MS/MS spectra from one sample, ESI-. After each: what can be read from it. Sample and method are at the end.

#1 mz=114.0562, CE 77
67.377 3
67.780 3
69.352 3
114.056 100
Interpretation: Best ion formula, uncertain: C5H8NO2-. A better scan would help confirm this. Eluted at 7.7 min.

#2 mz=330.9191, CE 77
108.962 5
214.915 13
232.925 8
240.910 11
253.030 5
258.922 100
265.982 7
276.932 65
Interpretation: Likely inorganic or metal-containing ion. (p = 0.80). Eluted at 7.6 min.

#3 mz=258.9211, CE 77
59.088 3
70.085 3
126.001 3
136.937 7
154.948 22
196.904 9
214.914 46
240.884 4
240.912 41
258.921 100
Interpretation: Likely inorganic or metal-containing ion. (p = 0.80). Eluted at 7.6 min.

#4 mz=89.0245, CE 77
41.003 12 C2HO- (loss of CH4O2)
43.019 44 C2H3O- (loss of CH2O2)
60.505 3
87.392 3
89.025 100 C3H5O3- precursor
Interpretation: Composition C3H5O3-; not identified further. (p = 1.00). Eluted at 7.7 min.

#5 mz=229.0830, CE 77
82.030 19 C4H4NO-
85.041 12 C3H5N2O-
112.028 6
113.036 9 C4H5N2O2-
113.073 9 C5H9N2O-
128.070 4
141.067 100 C6H9N2O2- (loss of C3H4O3)
167.046 5 C7H7N2O3- (loss of C2H6O2)
185.057 64 C7H9N2O4- (loss of C2H4O)
193.089 4
229.081 5 C9H13N2O5- precursor
Interpretation: Likely CC(O)C(NC(=O)C1CCC(=O)N1)C(=O)O or a close isomer (C9H14N2O5, [M-H]-). Likely class: Carboxylic acids and derivatives. (p = 0.73). Eluted at 7.6 min.
Candidates for C9H14N2O5 [M-H]-, with the chance of each: CC(O)C(NC(=O)C1CCC(=O)N1)C(=O)O, p=0.73 | other, p=0.27

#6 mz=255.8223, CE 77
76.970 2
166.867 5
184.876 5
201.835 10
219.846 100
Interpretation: Likely inorganic or metal-containing ion. (p = 0.80). Eluted at 7.7 min.

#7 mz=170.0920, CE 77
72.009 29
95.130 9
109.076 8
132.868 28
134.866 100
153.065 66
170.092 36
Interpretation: Losses from the precursor: NH3 to 153.065. No confident formula. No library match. Eluted at 7.7 min.

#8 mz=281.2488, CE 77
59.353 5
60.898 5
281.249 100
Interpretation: Composition C18H33O2-; not identified further. A better scan would help confirm this. Eluted at 7.7 min.

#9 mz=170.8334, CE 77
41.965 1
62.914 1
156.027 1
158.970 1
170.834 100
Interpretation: Likely inorganic or metal-containing ion. (p = 0.65). Eluted at 7.7 min.

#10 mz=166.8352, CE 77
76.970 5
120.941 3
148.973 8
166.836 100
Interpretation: Likely inorganic or metal-containing ion. A better scan would help confirm this. (p = 0.78). Eluted at 7.6 min.

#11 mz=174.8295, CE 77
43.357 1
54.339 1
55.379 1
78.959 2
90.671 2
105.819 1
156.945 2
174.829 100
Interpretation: Likely inorganic or metal-containing ion. A better scan would help confirm this. (p = 0.77). Eluted at 7.6 min.

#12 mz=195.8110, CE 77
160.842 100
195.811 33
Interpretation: Likely inorganic or metal-containing ion. A better scan would help confirm this. (p = 0.76). Eluted at 7.6 min.

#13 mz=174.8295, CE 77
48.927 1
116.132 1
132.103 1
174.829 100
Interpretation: Likely inorganic or metal-containing ion. A better scan would help confirm this. (p = 0.74). Eluted at 7.6 min.

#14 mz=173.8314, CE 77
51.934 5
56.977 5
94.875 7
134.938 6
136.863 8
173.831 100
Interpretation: Likely inorganic or metal-containing ion. (p = 0.65). Eluted at 7.7 min.

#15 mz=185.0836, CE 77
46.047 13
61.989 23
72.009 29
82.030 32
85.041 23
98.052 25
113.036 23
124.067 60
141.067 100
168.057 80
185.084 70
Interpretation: Losses from the precursor: NH3 to 168.057. No confident formula. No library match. Eluted at 7.6 min.

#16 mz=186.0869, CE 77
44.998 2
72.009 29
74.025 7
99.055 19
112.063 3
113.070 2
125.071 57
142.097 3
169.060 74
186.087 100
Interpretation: Losses from the precursor: NH3 to 169.060. No confident formula. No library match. Eluted at 7.6 min.

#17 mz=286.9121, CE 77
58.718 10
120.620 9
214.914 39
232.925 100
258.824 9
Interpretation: Likely inorganic or metal-containing ion. A better scan would help confirm this. (p = 0.78). Eluted at 7.6 min.

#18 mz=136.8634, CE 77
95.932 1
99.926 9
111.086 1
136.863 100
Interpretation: Likely inorganic or metal-containing ion. A better scan would help confirm this. (p = 0.78) The spectrum may be mixed. Eluted at 7.7 min.

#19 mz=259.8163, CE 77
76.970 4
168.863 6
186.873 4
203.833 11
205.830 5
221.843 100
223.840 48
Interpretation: Likely inorganic or metal-containing ion. (p = 0.80). Eluted at 7.7 min.

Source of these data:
Organism or sample type: Escherichia coli
MS platform: Thermo Orbitrap Exploris 240
Sample metadata: strain: clinical isolate; dose: 4x MIC; material: bacterial cell pellet; time: 2 h
Data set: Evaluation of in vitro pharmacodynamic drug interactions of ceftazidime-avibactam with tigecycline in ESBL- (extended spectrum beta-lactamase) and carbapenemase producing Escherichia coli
